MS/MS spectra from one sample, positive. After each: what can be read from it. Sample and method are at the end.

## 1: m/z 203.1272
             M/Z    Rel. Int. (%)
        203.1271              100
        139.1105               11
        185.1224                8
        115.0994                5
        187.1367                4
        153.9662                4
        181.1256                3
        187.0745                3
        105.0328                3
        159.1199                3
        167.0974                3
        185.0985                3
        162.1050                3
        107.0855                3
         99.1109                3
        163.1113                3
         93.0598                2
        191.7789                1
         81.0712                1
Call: Ion formula C10H19O4+; adduct and structure open. A better scan would help confirm this. Retention time: 211 s.

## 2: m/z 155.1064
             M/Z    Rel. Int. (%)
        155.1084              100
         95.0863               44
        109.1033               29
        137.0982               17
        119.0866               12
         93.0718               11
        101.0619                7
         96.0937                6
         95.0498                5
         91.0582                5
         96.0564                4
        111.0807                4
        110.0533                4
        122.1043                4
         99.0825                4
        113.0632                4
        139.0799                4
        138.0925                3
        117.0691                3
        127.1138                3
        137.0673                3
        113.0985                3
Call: Ion C9H15O2+, likely [M+H]+ of C9H14O2; structure open. A better scan would help confirm this. Retention time: 222 s.
Peak formulas, by exact mass: 95.0498 C6H7O+ loss of C3H8O | 95.0863 C7H11+ loss of C2H4O2 | 111.0807 C7H11O+ loss of C2H4O | 119.0866 C9H11+ loss of 2 H2O | 155.1084 C9H15O2+ precursor

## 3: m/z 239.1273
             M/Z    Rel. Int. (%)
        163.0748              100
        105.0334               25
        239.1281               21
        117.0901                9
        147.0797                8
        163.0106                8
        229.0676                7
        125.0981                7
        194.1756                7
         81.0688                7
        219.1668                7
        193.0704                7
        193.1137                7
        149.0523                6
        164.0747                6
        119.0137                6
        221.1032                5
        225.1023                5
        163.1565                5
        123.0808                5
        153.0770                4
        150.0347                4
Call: Ion C13H19O4+, likely [M+H]+ of C13H18O4; structure open. Likely class: Benzene and substituted derivatives. A better scan would help confirm this. Retention time: 214 s.
Peak formulas, by exact mass: 81.0688 C6H9+ loss of C7H10O4 | 105.0334 C7H5O+ loss of C6H14O3 | 117.0901 C6H13O2+ loss of C7H6O2 | 123.0808 C8H11O+ loss of C5H8O3 | 147.0797 C10H11O+ loss of C3H8O3 | 163.0748 C10H11O2+ loss of C3H8O2 | 239.1281 C13H19O4+ precursor
Structure candidates for C13H18O4 [M+H]+, most likely first: 1-(2-hydroxypropoxy)propan-2-yl benzoate, CC(O)COCC(C)OC(=O)c1ccccc1 (17%) | 1-(1-hydroxypropan-2-yloxy)propan-2-yl benzoate, CC(CO)OCC(C)OC(=O)c1ccccc1 (8%) | 2-(2-hydroxypropoxy)propyl benzoate, CC(O)COC(C)COC(=O)c1ccccc1 (8%) | 3-(3-hydroxypropoxy)propyl benzoate, O=C(OCCCOCCCO)c1ccccc1 (5%) | 2-(1-hydroxypropan-2-yloxy)propyl benzoate, CC(CO)OC(C)COC(=O)c1ccccc1 (4%) | none of these (58%)

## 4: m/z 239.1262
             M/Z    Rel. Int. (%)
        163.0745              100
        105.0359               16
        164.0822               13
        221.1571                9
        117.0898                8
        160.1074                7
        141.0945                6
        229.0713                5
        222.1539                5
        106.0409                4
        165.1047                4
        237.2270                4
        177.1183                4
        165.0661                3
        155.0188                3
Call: Ion C13H19O4+, likely [M+H]+ of C13H18O4; structure open. Likely class: Benzene and substituted derivatives. A better scan would help confirm this. Retention time: 210 s.
Peak formulas, by exact mass: 117.0898 C6H13O2+ loss of C7H6O2 | 163.0745 C10H11O2+ loss of C3H8O2
Structure candidates for C13H18O4 [M+H]+, most likely first: 1-(2-hydroxypropoxy)propan-2-yl benzoate, CC(O)COCC(C)OC(=O)c1ccccc1 (17%) | 1-(1-hydroxypropan-2-yloxy)propan-2-yl benzoate, CC(CO)OCC(C)OC(=O)c1ccccc1 (8%) | 2-(2-hydroxypropoxy)propyl benzoate, CC(O)COC(C)COC(=O)c1ccccc1 (8%) | 3-(3-hydroxypropoxy)propyl benzoate, O=C(OCCCOCCCO)c1ccccc1 (5%) | 2-(1-hydroxypropan-2-yloxy)propyl benzoate, CC(CO)OC(C)COC(=O)c1ccccc1 (4%) | none of these (58%)

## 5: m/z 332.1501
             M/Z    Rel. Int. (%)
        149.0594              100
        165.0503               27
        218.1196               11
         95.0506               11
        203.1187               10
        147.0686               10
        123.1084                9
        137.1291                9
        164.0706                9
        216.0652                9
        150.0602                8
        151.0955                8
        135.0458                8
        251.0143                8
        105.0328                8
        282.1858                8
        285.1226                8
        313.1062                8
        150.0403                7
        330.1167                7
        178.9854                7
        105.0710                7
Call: Ion formula probably C18H22NO5+. Retention time: 212 s.
Peak formulas, by exact mass: 95.0506 C6H7O+ | 105.0328 C7H5O+ | 105.0710 C8H9+ | 135.0458 C8H7O2+ loss of C10H15NO3 | 149.0594 C9H9O2+ loss of C9H13NO3 | 150.0403 C4H8NO5+ loss of C14H14 | 151.0955 C6H15O4+ loss of C12H7NO | 164.0706 C9H10NO2+ loss of C9H12O3 | 216.0652 C12H10NO3+ loss of C6H12O2 | 218.1196 C13H16NO2+ loss of C5H6O3
Structure candidates for C18H18O5 [M+NH4]+, most likely first: Diethylene glycol dibenzoate, O=C(OCCOCCOC(=O)c1ccccc1)c1ccccc1 (13%) | none of these (87%)

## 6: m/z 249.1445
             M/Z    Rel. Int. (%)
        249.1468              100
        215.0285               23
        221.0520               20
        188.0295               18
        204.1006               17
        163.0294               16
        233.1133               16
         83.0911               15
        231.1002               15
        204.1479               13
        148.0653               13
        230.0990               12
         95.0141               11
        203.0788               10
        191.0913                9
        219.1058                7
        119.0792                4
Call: Ion formula probably C13H22NaO3+. This ion alone may not settle the call. Retention time: 214 s.

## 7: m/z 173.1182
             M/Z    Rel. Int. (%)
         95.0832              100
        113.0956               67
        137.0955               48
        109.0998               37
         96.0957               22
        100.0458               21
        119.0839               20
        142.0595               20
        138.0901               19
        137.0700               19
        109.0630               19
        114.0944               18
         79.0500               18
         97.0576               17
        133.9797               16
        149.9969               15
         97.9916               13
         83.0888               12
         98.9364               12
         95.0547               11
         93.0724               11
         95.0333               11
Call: Ion formula probably C9H17O3+. Much of the strong signal is not assigned to this ion. Retention time: 215 s.

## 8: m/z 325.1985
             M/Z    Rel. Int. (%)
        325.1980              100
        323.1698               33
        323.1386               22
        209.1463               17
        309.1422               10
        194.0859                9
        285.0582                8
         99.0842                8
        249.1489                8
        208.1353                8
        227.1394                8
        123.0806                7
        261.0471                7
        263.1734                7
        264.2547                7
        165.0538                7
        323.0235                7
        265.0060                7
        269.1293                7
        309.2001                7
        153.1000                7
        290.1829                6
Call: Ion formula probably C18H29O5+. A better scan would help confirm this. Retention time: 218 s.

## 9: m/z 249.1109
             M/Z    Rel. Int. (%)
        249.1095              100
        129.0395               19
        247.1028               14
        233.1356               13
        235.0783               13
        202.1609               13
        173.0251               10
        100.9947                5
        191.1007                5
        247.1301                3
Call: Ion formula probably C12H18NaO4+. This ion alone may not settle the call. Retention time: 223 s.

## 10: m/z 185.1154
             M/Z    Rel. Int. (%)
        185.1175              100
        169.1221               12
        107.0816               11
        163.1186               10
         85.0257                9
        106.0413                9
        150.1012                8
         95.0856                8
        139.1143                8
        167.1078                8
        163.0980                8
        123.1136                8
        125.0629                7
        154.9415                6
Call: Ion formula C10H17O3+; adduct and structure open. A better scan would help confirm this. Retention time: 214 s.

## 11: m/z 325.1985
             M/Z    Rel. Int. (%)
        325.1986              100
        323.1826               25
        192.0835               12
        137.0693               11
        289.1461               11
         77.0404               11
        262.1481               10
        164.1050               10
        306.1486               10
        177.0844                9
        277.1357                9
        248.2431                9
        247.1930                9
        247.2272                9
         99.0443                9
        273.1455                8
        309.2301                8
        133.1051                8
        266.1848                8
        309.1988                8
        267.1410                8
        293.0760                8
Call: Ion formula probably C18H29O5+. A better scan would help confirm this. Retention time: 227 s.

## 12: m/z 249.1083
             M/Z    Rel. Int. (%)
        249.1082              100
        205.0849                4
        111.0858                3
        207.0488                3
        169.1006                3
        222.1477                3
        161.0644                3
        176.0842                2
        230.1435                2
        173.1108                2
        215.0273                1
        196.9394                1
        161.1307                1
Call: Ion formula probably C12H18NaO4+. This ion alone may not settle the call. Retention time: 221 s.

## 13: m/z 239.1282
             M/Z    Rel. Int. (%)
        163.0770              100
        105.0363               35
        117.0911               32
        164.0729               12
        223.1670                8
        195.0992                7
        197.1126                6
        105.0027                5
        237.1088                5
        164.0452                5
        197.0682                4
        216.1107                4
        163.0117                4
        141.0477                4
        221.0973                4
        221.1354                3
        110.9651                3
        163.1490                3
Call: Ion C13H19O4+, likely [M+H]+ of C13H18O4; structure open. A better scan would help confirm this. Retention time: 225 s.
Peak formulas, by exact mass: 117.0911 C6H13O2+ loss of C7H6O2 | 163.0770 C10H11O2+ loss of C3H8O2

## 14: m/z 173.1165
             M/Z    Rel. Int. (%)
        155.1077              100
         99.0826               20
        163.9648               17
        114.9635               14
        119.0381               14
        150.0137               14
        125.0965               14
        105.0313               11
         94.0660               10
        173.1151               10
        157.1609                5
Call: Ion formula probably C9H17O3+. Retention time: 225 s.
Peak formulas, by exact mass: 125.0965 C8H13O+ loss of CH4O2 | 155.1077 C9H15O2+ loss of H2O
Structure candidates for C9H16O3 [M+H]+, most likely first: 4-oxononanoic acid, CCCCCC(=O)CCC(=O)O (16%) | 7,8,12-trioxaspiro[5.6]dodecane, C1CCC2(CC1)OCCCOO2 (7%) | 1,7-dioxaspiro[5.5]undecan-5-ol, OC1CCCOC12CCCCO2 (3%) | none of these (74%)

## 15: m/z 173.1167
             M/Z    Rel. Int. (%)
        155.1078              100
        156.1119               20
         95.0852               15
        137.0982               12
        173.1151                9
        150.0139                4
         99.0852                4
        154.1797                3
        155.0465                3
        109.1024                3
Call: Ion C9H17O3+, likely [M+H]+ of C9H16O3; structure open. A better scan would help confirm this. Retention time: 224 s.
Peak formulas, by exact mass: 95.0852 C7H11+ loss of C2H6O3 | 155.1078 C9H15O2+ loss of H2O
Structure candidates for C9H16O3 [M+H]+, most likely first: Hexacyclonate, O=C(O)CC1(CO)CCCCC1 (22%) | 6-(2-hydroxybutyl)oxan-2-one, CCC(O)CC1CCCC(=O)O1 (8%) | FA 9:1+1O, O=CCCCCCCCC(=O)O (7%) | 8-oxo-nonanoic acid, CC(=O)CCCCCCC(=O)O (6%) | none of these (57%)

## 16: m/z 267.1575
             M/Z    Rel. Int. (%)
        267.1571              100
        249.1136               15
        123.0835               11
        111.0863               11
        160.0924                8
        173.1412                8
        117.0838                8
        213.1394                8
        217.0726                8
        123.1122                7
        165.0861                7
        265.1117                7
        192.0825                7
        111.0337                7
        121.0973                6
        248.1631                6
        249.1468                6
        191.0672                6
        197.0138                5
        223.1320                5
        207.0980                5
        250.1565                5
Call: Ion formula probably C15H23O4+. A better scan would help confirm this. Retention time: 227 s.

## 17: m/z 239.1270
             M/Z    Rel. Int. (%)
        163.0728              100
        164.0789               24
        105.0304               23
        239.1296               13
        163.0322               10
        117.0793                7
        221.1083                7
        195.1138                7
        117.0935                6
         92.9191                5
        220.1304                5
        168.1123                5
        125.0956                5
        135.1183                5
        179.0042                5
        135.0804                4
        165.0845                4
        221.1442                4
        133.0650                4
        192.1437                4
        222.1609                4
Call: Ion formula C13H19O4+; adduct and structure open. A better scan would help confirm this. Much of the strong signal is not assigned to this ion. Retention time: 211 s.

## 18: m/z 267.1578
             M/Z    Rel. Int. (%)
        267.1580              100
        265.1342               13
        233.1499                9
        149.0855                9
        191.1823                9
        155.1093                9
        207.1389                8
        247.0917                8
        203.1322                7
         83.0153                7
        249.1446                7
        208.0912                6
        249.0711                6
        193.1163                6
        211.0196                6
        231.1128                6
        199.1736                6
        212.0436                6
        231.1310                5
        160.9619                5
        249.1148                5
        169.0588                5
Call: Ion formula C15H23O4+; adduct and structure open. A better scan would help confirm this. Retention time: 217 s.

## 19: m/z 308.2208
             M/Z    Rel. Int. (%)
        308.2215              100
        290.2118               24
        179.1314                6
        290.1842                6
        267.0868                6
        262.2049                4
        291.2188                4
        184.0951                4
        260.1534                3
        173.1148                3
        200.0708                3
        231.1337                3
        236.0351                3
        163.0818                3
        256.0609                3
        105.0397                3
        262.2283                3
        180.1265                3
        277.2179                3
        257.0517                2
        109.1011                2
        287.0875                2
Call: Ion formula probably C18H30NO3+. Retention time: 224 s.

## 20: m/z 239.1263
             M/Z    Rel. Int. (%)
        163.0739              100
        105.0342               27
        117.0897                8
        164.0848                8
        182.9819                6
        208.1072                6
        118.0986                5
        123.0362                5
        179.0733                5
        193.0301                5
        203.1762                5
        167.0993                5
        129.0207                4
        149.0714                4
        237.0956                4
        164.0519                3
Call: Ion C13H19O4+, likely [M+H]+ of C13H18O4; structure open. Likely class: Benzene and substituted derivatives. A better scan would help confirm this. Retention time: 226 s.
Peak formulas, by exact mass: 105.0342 C7H5O+ loss of C6H14O3 | 117.0897 C6H13O2+ loss of C7H6O2 | 163.0739 C10H11O2+ loss of C3H8O2
Structure candidates for C13H18O4 [M+H]+, most likely first: 1-(2-hydroxypropoxy)propan-2-yl benzoate, CC(O)COCC(C)OC(=O)c1ccccc1 (30%) | 3-(3-hydroxypropoxy)propyl benzoate, O=C(OCCCOCCCO)c1ccccc1 (11%) | 2-(2-hydroxypropoxy)propyl benzoate, CC(O)COC(C)COC(=O)c1ccccc1 (5%) | 1-(1-hydroxypropan-2-yloxy)propan-2-yl benzoate, CC(CO)OCC(C)OC(=O)c1ccccc1 (5%) | 2-(1-hydroxypropan-2-yloxy)propyl benzoate, CC(CO)OC(C)COC(=O)c1ccccc1 (3%) | none of these (46%)

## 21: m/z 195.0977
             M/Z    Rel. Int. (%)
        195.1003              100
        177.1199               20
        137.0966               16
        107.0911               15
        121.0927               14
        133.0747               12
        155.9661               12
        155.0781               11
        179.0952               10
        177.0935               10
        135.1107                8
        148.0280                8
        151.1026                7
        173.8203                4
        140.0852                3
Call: Ion formula C9H16NaO3+; adduct and structure open. This ion alone may not settle the call. Retention time: 212 s.

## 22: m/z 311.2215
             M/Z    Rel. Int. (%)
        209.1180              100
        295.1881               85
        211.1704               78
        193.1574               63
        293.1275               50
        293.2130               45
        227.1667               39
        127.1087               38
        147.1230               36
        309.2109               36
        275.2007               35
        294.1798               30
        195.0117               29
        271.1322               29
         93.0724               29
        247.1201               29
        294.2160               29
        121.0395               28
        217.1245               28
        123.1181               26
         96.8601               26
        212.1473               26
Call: Tentative formulas, best first: C18H31O4+ (score 0.85, explains 55%). Under C18H31O4+: fragments: 295.1881 C17H27O4+, 293.2130 C18H29O3+, 275.2007 C18H27O2+, 227.1667 C13H23O3+, 211.1704 C13H23O2+, 209.1180 C12H17O3+, 193.1574 C13H21O+, 123.1181 C9H15+. Precursor loses H2O to 293.2130, 2 H2O to 275.2007. Retention time: 224 s.

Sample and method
Sample origin: Homo sapiens
Acquired on: maXis
Treatment: decomposition of donor body outdoors
Material: skin swab
Clinical group: deceased
Method: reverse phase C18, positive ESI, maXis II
Extract: 80% methanol
Study: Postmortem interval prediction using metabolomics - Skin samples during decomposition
